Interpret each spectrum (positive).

{"spectrum": "S1", "precursor_charge": "1+", "prec_mz": 171.1858, "productMz": [72.0811, 86.0965, 88.9527, 100.1122, 101.1156, 106.9634, 113.1075, 128.1435, 142.1467, 171.1857], "abundance": [9, 5, 11, 100, 7, 2, 8, 6, 35, 10], "assignment": ["C4H10N+ (loss of C6H13N)", "C5H12N+ (loss of C5H11N)", "", "C6H14N+ (loss of C4H9N)", "", "", "C6H13N2+ (loss of C4H10)", "C8H18N+ (loss of C2H5N)", "", "C10H23N2+ (precursor)"]}
Interpretation: Ion C10H23N2+, likely [M+H]+ of C10H22N2; structure open. Confidence 0.89. tR 241 s.
Possible structures for C10H22N2 [M+H]+ (probability): 0.17 N,N,N',N'-tetraethylethene-1,2-diamine, CCN(C=CN(CC)CC)CC | 0.83 other

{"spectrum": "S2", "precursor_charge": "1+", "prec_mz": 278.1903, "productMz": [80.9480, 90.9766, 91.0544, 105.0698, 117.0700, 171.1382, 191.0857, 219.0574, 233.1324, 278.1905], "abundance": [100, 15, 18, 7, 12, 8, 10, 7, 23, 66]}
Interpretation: Ion formula C20H24N+; adduct and structure open. tR 260 s.

{"spectrum": "S3", "precursor_charge": "1+", "prec_mz": 290.2690, "productMz": [56.0499, 58.0655, 74.0603, 88.0757, 90.9766, 118.0863, 122.0812, 242.2478, 243.2516, 290.2689], "abundance": [4, 3, 6, 6, 4, 3, 7, 28, 6, 100], "assignment": ["C3H6N+", "C3H8N+", "C3H8NO+", "C4H10NO+", "", "C5H12NO2+ (loss of C11H24O)", "C4H12NO3+ (loss of C12H24)", "C15H32NO+ (loss of CH4O2)", "", "C16H36NO3+ (precursor)"]}
Interpretation: Ion C16H36NO3+, likely [M+H]+ of C16H35NO3; structure open. Likely class: Organonitrogen compounds. Confidence 0.89. tR 259 s.
Possible structures for C16H35NO3 [M+H]+ (probability): 0.49 N,N-bis(2-hydroxyethyl)dodecan-1-amine oxide, CCCCCCCCCCCC[N+]([O-])(CCO)CCO | 0.51 other

{"spectrum": "S4", "precursor_charge": "1+", "prec_mz": 254.2479, "productMz": [60.0449, 69.0703, 83.0857, 97.1013, 111.1169, 121.1015, 137.0966, 212.2377, 232.9282, 254.2479], "abundance": [17, 66, 44, 26, 16, 18, 18, 52, 22, 100], "assignment": ["C2H6NO+ (loss of C14H26)", "C5H9+ (loss of C11H23NO)", "C6H11+ (loss of C10H21NO)", "C7H13+ (loss of C9H19NO)", "C8H15+ (loss of C8H17NO)", "C9H13+ (loss of C7H19NO)", "C9H13O+ (loss of C7H19N)", "C14H30N+ (loss of C2H2O)", "", "C16H32NO+ (precursor)"]}
Interpretation: Ion C16H32NO+, likely [M+H]+ of C16H31NO; structure open. Confidence 0.89. tR 265 s.
Possible structures for C16H31NO [M+H]+ (probability): 0.22 N-[(E)-tetradec-2-enyl]acetamide, CCCCCCCCCCCC=CCNC(C)=O | 0.78 other

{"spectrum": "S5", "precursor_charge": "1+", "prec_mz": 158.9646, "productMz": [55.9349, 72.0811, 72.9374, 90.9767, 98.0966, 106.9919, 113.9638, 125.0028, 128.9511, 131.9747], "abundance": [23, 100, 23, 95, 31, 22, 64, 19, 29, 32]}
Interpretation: Reads as inorganic or metal-containing ion. A better scan would help confirm this. Confidence 0.78. tR 237 s.

{"spectrum": "S6", "precursor_charge": "1+", "prec_mz": 194.1182, "productMz": [58.0656, 89.0599, 130.0172, 131.9512, 135.0443, 135.1171, 136.0478, 149.9618, 172.9777, 194.1180], "abundance": [17, 7, 13, 4, 60, 10, 4, 5, 8, 100], "assignment": ["C3H8N+ (loss of C8H8O2)", "", "", "", "C8H7O2+ (loss of C3H9N)", "C10H15+ (loss of CHNO2)", "", "", "", "C11H16NO2+ (precursor)"]}
Interpretation: Best ion formula, uncertain: C11H16NO2+. Confidence 0.62. tR 223 s.
Possible structures (probability): 0.34 (3-carboxyphenyl)methyl-trimethylazanium, C[N+](C)(C)Cc1cccc(C(=O)O)c1 as [M]+ | 0.12 (4-carboxyphenyl)methyl-trimethylazanium, C[N+](C)(C)Cc1ccc(C(=O)O)cc1 as [M]+ | 0.05 1,3-Benzodioxolylbutanamine, CCC(N)Cc1ccc2c(c1)OCO2 as [M+H]+ | 0.49 other

{"spectrum": "S7", "precursor_charge": "1+", "prec_mz": 281.1650, "productMz": [82.9450, 146.0602, 147.0680, 188.1074, 189.1151, 225.1022, 238.1102, 239.1182, 240.1211, 281.1649], "abundance": [18, 14, 12, 12, 11, 77, 24, 50, 10, 100], "assignment": ["", "C9H8NO+ (loss of C9H13N)", "C9H9NO+•", "C12H14NO+ (loss of C6H7N)", "C12H15NO+•", "C14H13N2O+ (loss of C4H8)", "C15H14N2O+•", "C15H15N2O+ (loss of C3H6)", "", "C18H21N2O+ (precursor)"]}
Interpretation: Best ion formula, uncertain: C18H21N2O+. Confidence 0.73. tR 267 s.

{"spectrum": "S8", "precursor_charge": "1+", "prec_mz": 143.1546, "productMz": [72.0811, 79.0181, 84.9598, 85.0762, 100.1121, 101.1156, 102.9704, 114.1153, 121.9663, 143.1546], "abundance": [23, 10, 69, 7, 92, 6, 10, 100, 20, 16], "assignment": ["C4H10N+ (loss of C4H9N)", "", "", "C4H9N2+ (loss of C4H10)", "C6H14N+ (loss of C2H5N)", "", "", "", "", "C8H19N2+ (precursor)"]}
Interpretation: Ion C8H19N2+, likely [M+H]+ of C8H18N2; structure open. Confidence 0.75. tR 247 s.

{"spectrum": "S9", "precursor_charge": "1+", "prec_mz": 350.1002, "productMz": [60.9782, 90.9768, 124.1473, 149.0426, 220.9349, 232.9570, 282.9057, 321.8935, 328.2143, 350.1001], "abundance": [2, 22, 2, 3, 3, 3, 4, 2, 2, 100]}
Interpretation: Ion formula C18H17NNaO5+; adduct and structure open. Another ion of the same compound would help confirm this. tR 236 s.

{"spectrum": "S10", "precursor_charge": "1+", "prec_mz": 210.1854, "productMz": [55.0547, 61.0401, 69.0702, 73.0399, 83.0857, 96.0809, 97.1013, 100.1120, 141.1388, 170.1905], "abundance": [20, 16, 25, 100, 27, 17, 30, 16, 22, 81], "assignment": ["C4H7+ (loss of C9H17NO)", "", "C5H9+ (loss of C8H15NO)", "", "C6H11+ (loss of C7H13NO)", "C6H10N+ (loss of C7H14O)", "C7H13+ (loss of C6H11NO)", "C6H14N+ (loss of C7H10O)", "", ""]}
Interpretation: Ion C13H24NO+, likely [M+H]+ of C13H23NO; structure open. Confidence 0.75. tR 238 s.

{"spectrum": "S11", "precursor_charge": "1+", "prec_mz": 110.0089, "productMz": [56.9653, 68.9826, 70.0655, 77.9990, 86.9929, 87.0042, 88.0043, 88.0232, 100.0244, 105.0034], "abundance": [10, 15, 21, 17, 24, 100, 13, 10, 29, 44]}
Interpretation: Probably not a sample metabolite as such: magnesium adduct ion, MgC3H4NO2+. Confidence 0.94. tR 235 s.

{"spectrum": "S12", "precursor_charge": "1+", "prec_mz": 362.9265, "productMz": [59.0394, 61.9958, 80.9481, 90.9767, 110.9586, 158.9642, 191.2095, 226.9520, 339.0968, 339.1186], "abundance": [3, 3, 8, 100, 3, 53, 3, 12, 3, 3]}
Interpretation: Probably not a sample metabolite as such: salt cluster ion, C5H5O10Na6+. Confidence 0.94. tR 235 s.

{"spectrum": "S13", "precursor_charge": "1+", "prec_mz": 294.1549, "productMz": [80.9481, 90.9767, 129.0185, 133.0500, 157.0130, 157.0497, 158.0531, 158.9642, 203.0920, 226.9517], "abundance": [4, 43, 7, 6, 3, 100, 10, 18, 19, 5], "assignment": ["", "", "C5H5O4+ (loss of C7H19NO3)", "C5H9O4+ (loss of C7H15NO3)", "", "C7H9O4+ (loss of C5H15NO3)", "", "", "C9H15O5+ (loss of C3H9NO2)", ""]}
Interpretation: Likely Triethyl citrate, CCOC(=O)CC(O)(CC(=O)OCC)C(=O)OCC (C12H20O7, [M+NH4]+). Likely class: Carboxylic acids and derivatives. Confidence 0.89. tR 219 s.
Possible structures for C12H20O7 [M+NH4]+ (probability): 0.89 Triethyl citrate, CCOC(=O)CC(O)(CC(=O)OCC)C(=O)OCC | 0.11 other

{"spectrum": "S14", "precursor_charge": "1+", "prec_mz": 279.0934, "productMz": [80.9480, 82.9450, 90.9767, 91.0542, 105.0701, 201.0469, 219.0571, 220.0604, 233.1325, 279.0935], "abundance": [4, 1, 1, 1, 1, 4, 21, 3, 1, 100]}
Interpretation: Best ion formula, uncertain: C18H16OP+. tR 252 s.

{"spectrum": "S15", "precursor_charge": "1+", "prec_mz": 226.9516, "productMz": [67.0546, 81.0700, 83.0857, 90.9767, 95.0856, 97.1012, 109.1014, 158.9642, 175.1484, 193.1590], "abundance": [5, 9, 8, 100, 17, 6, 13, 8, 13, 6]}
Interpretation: Probably not a sample metabolite as such: salt cluster ion, C3HO4F3Na3+. Confidence 0.95. tR 253 s.

{"spectrum": "S16", "precursor_charge": "1+", "prec_mz": 222.1127, "productMz": [58.0656, 60.0812, 79.0544, 93.0700, 113.9639, 121.0650, 141.9589, 155.9749, 159.9692, 165.0548], "abundance": [34, 21, 32, 90, 45, 51, 43, 19, 20, 100], "assignment": ["C3H8N+ (loss of C9H8O3)", "C3H10N+ (loss of C9H6O3)", "C6H7+ (loss of C6H9NO3)", "C7H9+ (loss of C5H7NO3)", "", "C8H9O+ (loss of C4H7NO2)", "", "", "", "C9H9O3+ (loss of C3H7N)"]}
Interpretation: Ion C12H16NO3+, likely [M+H]+ of C12H15NO3; structure open. Confidence 0.78. tR 238 s.

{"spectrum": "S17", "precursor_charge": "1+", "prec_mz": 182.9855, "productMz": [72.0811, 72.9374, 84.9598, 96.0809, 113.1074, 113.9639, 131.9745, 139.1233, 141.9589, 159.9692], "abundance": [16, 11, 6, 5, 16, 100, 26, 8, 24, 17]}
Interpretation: Reads as inorganic or metal-containing ion. Confidence 0.80. tR 255 s.

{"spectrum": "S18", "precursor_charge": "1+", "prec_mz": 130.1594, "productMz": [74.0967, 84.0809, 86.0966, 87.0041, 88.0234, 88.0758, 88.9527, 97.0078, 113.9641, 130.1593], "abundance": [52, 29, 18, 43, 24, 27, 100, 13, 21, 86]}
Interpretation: Best ion formula, uncertain: C8H20N+. A better scan would help confirm this. Some main peaks are unassigned, so the spectrum may be mixed. tR 221 s.

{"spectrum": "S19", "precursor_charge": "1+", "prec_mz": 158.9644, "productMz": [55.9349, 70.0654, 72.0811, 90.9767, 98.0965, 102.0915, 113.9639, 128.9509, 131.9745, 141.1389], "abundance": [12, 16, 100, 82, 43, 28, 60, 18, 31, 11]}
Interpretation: Reads as inorganic or metal-containing ion. A better scan would help confirm this. Confidence 0.78. tR 265 s.

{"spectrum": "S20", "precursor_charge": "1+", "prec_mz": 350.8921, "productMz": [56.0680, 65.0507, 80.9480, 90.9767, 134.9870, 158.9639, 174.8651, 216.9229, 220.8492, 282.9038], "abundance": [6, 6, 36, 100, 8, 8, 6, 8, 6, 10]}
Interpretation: Reads as inorganic or metal-containing ion. Confidence 0.80. tR 245 s.

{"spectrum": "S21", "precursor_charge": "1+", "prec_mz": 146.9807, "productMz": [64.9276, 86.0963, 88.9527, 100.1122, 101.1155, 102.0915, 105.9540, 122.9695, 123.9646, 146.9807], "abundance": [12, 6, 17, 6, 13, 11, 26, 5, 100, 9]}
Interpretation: Reads as inorganic or metal-containing ion. Confidence 0.80. tR 249 s.

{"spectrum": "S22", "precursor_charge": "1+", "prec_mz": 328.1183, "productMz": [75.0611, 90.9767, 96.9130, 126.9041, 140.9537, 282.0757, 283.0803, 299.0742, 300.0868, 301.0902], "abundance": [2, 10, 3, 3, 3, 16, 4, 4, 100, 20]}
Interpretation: Ranked ion formulas (unconfirmed): C18H18NO5+, score 0.77. Top candidate: [M+H]+ of C18H17NO5. Assuming C18H18NO5+: main product ions: 300.0868 C16H14NO5+, 282.0757 C16H12NO4+. Precursor loses C2H4 to 300.0868, C2H6O to 282.0757. tR 234 s.

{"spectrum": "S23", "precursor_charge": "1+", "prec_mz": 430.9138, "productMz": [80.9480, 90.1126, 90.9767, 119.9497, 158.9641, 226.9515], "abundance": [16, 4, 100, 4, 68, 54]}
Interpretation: Probably not a sample metabolite as such: salt cluster ion, C6H6O12Na7+. Confidence 0.84. tR 257 s.

{"spectrum": "S24", "precursor_charge": "1+", "prec_mz": 194.1180, "productMz": [58.0656, 89.0597, 130.0171, 131.9512, 135.0443, 135.1171, 136.0477, 149.9618, 172.9777, 194.1180], "abundance": [17, 7, 12, 4, 46, 8, 6, 4, 5, 100], "assignment": ["C3H8N+ (loss of C8H8O2)", "", "", "", "C8H7O2+ (loss of C3H9N)", "C10H15+ (loss of CHNO2)", "", "", "", "C11H16NO2+ (precursor)"]}
Interpretation: Best ion formula, uncertain: C11H16NO2+. Confidence 0.62. tR 258 s.
Possible structures (probability): 0.34 (3-carboxyphenyl)methyl-trimethylazanium, C[N+](C)(C)Cc1cccc(C(=O)O)c1 as [M]+ | 0.12 (4-carboxyphenyl)methyl-trimethylazanium, C[N+](C)(C)Cc1ccc(C(=O)O)cc1 as [M]+ | 0.05 1,3-Benzodioxolylbutanamine, CCC(N)Cc1ccc2c(c1)OCO2 as [M+H]+ | 0.49 other

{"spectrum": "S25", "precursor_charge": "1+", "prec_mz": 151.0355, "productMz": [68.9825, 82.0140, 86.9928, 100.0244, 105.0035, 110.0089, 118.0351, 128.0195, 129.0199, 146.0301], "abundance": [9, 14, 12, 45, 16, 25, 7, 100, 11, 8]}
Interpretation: Probably not a sample metabolite as such: magnesium adduct ion, MgC5H7N2O2+. Confidence 0.79. tR 222 s.

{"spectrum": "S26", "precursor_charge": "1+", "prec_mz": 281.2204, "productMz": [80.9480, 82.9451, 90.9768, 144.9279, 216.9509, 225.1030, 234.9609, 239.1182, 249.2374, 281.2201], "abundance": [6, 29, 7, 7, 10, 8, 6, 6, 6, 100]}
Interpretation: Ion formula C14H30N2NaO2+; adduct and structure open. Another ion of the same compound would help confirm this. tR 264 s.

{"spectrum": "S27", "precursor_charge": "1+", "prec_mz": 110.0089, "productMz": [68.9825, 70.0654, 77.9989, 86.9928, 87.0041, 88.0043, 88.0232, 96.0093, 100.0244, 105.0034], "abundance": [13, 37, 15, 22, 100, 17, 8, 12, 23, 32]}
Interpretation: Probably not a sample metabolite as such: magnesium adduct ion, MgC3H4NO2+. Confidence 0.94. tR 256 s.

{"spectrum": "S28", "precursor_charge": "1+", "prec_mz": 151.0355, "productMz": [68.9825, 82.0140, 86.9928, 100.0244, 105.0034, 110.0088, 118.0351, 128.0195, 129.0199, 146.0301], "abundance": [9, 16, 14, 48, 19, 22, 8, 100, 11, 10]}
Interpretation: Probably not a sample metabolite as such: magnesium adduct ion, MgC5H7N2O2+. Confidence 0.79. tR 253 s.

{"spectrum": "S29", "precursor_charge": "1+", "prec_mz": 197.1653, "productMz": [58.0656, 62.9822, 95.0856, 98.0965, 113.0711, 137.1329, 153.1385, 154.1593, 158.0028, 197.1652], "abundance": [8, 23, 10, 13, 13, 8, 30, 23, 8, 100], "assignment": ["C3H8N+ (loss of C8H13NO)", "", "C7H11+ (loss of C4H10N2O)", "C6H12N+ (loss of C5H9NO)", "C5H9N2O+ (loss of C6H12)", "C10H17+ (loss of CH4N2O)", "C9H17N2+ (loss of C2H4O)", "C10H20N+ (loss of HNCO)", "", "C11H21N2O+ (precursor)"]}
Interpretation: Best ion formula, uncertain: C11H21N2O+. Confidence 0.70. tR 227 s.
Possible structures for C11H20N2O [M+H]+ (probability): 0.15 CC(C)=CCCC(C)=CCNC(N)=O (in silico) | 0.85 other

{"spectrum": "S30", "precursor_charge": "1+", "prec_mz": 213.1965, "productMz": [61.0402, 72.0812, 73.0399, 82.9452, 83.0858, 95.0858, 97.1013, 100.1122, 161.1327, 213.1965], "abundance": [15, 15, 100, 11, 22, 16, 27, 30, 12, 95], "assignment": ["", "C4H10N+ (loss of C8H15NO)", "C2H5N2O+ (loss of C10H20)", "", "C6H11+ (loss of C6H14N2O)", "C7H11+ (loss of C5H14N2O)", "C7H13+ (loss of C5H12N2O)", "C6H14N+ (loss of C6H11NO)", "", "C12H25N2O+ (precursor)"]}
Interpretation: Ion C12H25N2O+, likely [M+H]+ of C12H24N2O; structure open. Confidence 0.84. tR 223 s.

{"spectrum": "S31", "precursor_charge": "1+", "prec_mz": 255.2069, "productMz": [84.9599, 95.0855, 109.1013, 123.1170, 165.1640, 186.9231, 225.1961, 232.9292, 250.9391, 255.2068], "abundance": [17, 23, 35, 37, 75, 16, 52, 40, 20, 100], "assignment": ["", "C7H11+ (loss of C7H16N2O2)", "C8H13+ (loss of C6H14N2O2)", "C9H15+ (loss of C5H12N2O2)", "C12H21+ (loss of C2H6N2O2)", "", "C13H25N2O+ (loss of CH2O)", "", "", "C14H27N2O2+ (precursor)"]}
Interpretation: Best ion formula, uncertain: C14H27N2O2+. Confidence 0.85. tR 223 s.

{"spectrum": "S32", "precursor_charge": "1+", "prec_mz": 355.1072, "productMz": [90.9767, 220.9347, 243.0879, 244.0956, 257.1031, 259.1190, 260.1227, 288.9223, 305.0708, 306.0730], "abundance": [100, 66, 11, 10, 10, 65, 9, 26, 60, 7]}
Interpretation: Ion formula C14H19N4O5S+; adduct and structure open. A better scan would help confirm this. Some main peaks are unassigned, so the spectrum may be mixed. tR 226 s.

{"spectrum": "S33", "precursor_charge": "1+", "prec_mz": 139.1234, "productMz": [56.9653, 70.0654, 74.0967, 97.0762, 98.0965, 111.0918, 111.9686, 113.9638, 116.9721, 139.1233], "abundance": [8, 7, 23, 8, 10, 6, 5, 7, 7, 100], "assignment": ["", "C4H8N+ (loss of C4H7N)", "C4H12N+ (loss of C4H3N)", "C5H9N2+ (loss of C3H6)", "C6H12N+ (loss of C2H3N)", "C6H11N2+ (loss of C2H4)", "", "", "", "C8H15N2+ (precursor)"]}
Interpretation: Best ion formula, uncertain: C8H15N2+. A better scan would help confirm this. Confidence 0.72. tR 245 s.

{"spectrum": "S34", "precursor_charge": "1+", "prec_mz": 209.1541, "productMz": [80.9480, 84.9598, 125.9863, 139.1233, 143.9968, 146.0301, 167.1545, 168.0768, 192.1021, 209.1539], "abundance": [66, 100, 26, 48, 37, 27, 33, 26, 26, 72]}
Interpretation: Best ion formula, uncertain: C13H21O2+. A better scan would help confirm this. Some main peaks are unassigned, so the spectrum may be mixed. tR 226 s.

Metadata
Acquired on: Q Exactive
Run type: pooled QC
Project: U19 T1000 Serum Untargeted Metabolomics
Tags: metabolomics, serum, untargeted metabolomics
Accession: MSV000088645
